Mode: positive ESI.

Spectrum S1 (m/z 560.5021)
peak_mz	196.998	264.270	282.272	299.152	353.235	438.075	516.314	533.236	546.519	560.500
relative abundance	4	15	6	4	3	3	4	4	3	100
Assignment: Ion formula C34H67NNaO3+; adduct and structure open. This ion alone may not settle the call. Eluted at 753 s.

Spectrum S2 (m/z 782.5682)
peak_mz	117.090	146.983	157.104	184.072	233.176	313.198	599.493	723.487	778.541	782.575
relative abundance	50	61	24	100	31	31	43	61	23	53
ion	C6H13O2+	C4H4O4P+	-	C5H15NO4P+	C12H25O4+	-	-	-	-	precursor
Assignment: A weak lead: PC 36:4, C44H80NO8P, [M+H]+. Confidence 0.67. Eluted at 596 s.

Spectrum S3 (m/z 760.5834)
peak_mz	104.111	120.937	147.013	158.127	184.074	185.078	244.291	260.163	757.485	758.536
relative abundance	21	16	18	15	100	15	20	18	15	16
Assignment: Probably PC 34:1, C42H82NO8P, as [M+H]+. Eluted at 718 s.

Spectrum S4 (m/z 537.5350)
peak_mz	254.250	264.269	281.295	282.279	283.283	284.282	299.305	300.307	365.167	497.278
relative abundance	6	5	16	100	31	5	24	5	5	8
ion	C16H32NO+	C18H34N+	C18H37N2+	C18H36NO+	-	-	C18H39N2O+	-	-	-
Assignment: Likely formula C34H68N2O2 ([M+H]+, ion C34H69N2O2+). This scan alone may not settle the call. Confidence 0.70. Eluted at 624 s.
Structure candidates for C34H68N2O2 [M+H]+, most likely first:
24% N-[2-(hexadecanoylamino)ethyl]hexadecanamide, CCCCCCCCCCCCCCCC(=O)NCCNC(=O)CCCCCCCCCCCCCCC
76% something else

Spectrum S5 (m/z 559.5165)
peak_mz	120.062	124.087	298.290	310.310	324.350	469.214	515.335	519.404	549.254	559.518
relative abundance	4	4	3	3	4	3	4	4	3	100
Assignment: Tentative composition C34H68N2NaO2+. This ion alone may not settle the call. Eluted at 631 s.

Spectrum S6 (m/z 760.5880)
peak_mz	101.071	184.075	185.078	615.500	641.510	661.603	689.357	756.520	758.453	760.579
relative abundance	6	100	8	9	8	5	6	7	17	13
ion	-	C12H10NO+	-	C39H67O5+	-	-	-	-	-	precursor
Assignment: Probably PC 34:1, C42H82NO8P, as [M+H]+. Confidence 0.74. Eluted at 689 s.

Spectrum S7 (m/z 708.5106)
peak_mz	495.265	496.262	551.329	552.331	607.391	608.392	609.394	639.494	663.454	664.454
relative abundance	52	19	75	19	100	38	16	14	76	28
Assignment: Candidate ion formulas, none certain: C37H76NO7P2+ (score 0.17, explains 91%). Losses from the precursor: C2H7N to 663.454. Eluted at 772 s.

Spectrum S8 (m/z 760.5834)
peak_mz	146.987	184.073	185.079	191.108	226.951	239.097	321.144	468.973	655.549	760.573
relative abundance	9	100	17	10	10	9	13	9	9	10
ion	-	C5H15NO4P+	-	C12H15O2+	-	-	C14H26O6P+	-	-	-
Assignment: Probably PC 34:1, C42H82NO8P, as [M+H]+. Confidence 0.74. Eluted at 721 s.

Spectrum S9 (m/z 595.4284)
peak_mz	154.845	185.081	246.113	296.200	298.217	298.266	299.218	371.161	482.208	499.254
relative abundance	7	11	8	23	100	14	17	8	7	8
ion	-	-	-	C20H26NO+	C20H28NO+	-	-	-	-	-
Assignment: Tentative composition C40H55N2O2+. This scan alone may not settle the call. Confidence 0.79. Eluted at 394 s.

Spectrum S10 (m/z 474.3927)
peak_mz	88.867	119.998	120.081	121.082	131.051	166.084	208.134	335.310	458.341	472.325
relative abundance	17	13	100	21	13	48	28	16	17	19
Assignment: Likely formula C30H51NO3 ([M+H]+, ion C30H52NO3+). Some main peaks are unassigned, so the spectrum may be mixed. Eluted at 625 s.

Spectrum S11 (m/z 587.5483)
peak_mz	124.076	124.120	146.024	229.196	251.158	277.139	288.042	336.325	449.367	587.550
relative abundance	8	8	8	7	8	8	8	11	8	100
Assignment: Ion formula C36H72N2NaO2+; adduct and structure open. This ion alone may not settle the call. Eluted at 627 s.

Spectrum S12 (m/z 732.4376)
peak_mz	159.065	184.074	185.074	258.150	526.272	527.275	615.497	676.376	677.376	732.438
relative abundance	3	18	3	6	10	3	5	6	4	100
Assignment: Losses from the precursor: C4H8 to 676.376. Eluted at 659 s.

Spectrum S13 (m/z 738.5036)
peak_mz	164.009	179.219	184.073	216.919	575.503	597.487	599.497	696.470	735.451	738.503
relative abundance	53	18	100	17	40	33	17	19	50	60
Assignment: Tentative composition C39H74NNaO8P+. Eluted at 791 s.

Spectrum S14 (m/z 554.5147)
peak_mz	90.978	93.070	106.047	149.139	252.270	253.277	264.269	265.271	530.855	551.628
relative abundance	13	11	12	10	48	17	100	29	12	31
ion	-	C7H9+	-	-	C17H34N+	-	C18H34N+	-	-	-
Assignment: Probably Cer 34:1;O3, C34H67NO4, as [M+H]+. Confidence 0.74. Eluted at 710 s.

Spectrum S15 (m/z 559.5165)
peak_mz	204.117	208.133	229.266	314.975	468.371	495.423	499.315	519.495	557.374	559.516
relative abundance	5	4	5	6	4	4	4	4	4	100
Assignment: Tentative composition C34H68N2NaO2+. This ion alone may not settle the call. Eluted at 630 s.

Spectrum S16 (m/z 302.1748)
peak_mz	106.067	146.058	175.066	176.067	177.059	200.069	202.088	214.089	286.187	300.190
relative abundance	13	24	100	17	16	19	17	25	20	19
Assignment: Likely formula C18H23NO3 ([M+H]+, ion C18H24NO3+). Some main peaks are unassigned, so the spectrum may be mixed. Eluted at 584 s.

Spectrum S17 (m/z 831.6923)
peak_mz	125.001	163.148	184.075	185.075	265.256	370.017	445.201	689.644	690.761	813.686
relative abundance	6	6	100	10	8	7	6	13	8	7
ion	C2H6O4P+	C12H19+	-	-	-	-	-	-	-	C47H94N2O6P+ (H2O lost)
Assignment: Tentative composition C47H96N2O7P+. Confidence 0.74. Eluted at 486 s.

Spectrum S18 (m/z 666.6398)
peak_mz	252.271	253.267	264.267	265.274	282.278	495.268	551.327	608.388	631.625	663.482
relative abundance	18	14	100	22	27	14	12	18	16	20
ion	C17H34N+	-	C18H34N+	-	C18H36NO+	-	-	-	-	-
Assignment: Probably Cer 42:1;O3, C42H83NO4, as [M+H]+. Confidence 0.74. Eluted at 603 s.

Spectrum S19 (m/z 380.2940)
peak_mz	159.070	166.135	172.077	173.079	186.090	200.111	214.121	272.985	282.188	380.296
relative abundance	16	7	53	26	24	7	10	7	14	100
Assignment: Tentative composition C26H38NO+. This scan alone may not settle the call. Eluted at 494 s.

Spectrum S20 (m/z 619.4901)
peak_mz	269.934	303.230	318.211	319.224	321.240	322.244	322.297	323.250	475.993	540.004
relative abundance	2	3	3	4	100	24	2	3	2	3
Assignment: Tentative composition C36H68NaO6+. Confidence 0.82. Eluted at 431 s.

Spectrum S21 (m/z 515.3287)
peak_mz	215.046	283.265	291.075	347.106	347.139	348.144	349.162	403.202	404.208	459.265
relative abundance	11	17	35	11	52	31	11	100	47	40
ion	C9H12O4P+	-	-	-	C19H24O4P+	-	-	C23H32O4P+	-	C27H40O4P+ (C4H8 lost)
Assignment: Tentative composition C31H48O4P+. This scan alone may not settle the call. Confidence 0.72. Eluted at 574 s.

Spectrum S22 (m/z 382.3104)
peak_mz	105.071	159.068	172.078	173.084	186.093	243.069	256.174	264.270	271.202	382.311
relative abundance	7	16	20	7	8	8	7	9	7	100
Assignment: Tentative composition C26H40NO+. This scan alone may not settle the call. Eluted at 538 s.

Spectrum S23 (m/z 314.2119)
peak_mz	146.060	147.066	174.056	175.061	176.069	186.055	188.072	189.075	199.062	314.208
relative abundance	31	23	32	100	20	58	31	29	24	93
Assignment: Candidate ion formulas, none certain: C20H28NO2+ (score 0.76, explains 54%). If right, neutral C20H27NO2, [M+H]+. If C20H28NO2+: fragments: 188.072 C11H10NO2+, 186.055 C11H8NO2+, 174.056 C10H8NO2+, 146.060 C9H8NO+. Eluted at 560 s.

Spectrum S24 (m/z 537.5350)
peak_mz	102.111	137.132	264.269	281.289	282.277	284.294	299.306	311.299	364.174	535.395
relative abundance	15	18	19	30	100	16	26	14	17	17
ion	-	C10H17+	C18H34N+	-	C18H36NO+	C18H38NO+	C18H39N2O+	-	-	-
Assignment: Tentative composition C34H69N2O2+. Confidence 0.54. Eluted at 606 s.
Structure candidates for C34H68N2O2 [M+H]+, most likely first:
29% N-[2-(hexadecanoylamino)ethyl]hexadecanamide, CCCCCCCCCCCCCCCC(=O)NCCNC(=O)CCCCCCCCCCCCCCC
3% 2-hexyl-N-[2-(2-hexyldecanoylamino)ethyl]decanamide, CCCCCCCCC(CCCCCC)C(=O)NCCNC(=O)C(CCCCCC)CCCCCCCC
68% something else

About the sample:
Study organism: Homo sapiens
Mass spectrometer: maXis
Preparation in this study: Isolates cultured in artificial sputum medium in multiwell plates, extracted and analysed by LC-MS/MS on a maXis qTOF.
Run details: medium: artificial sputum medium; material: culture
Project: CF Strains ASM Media
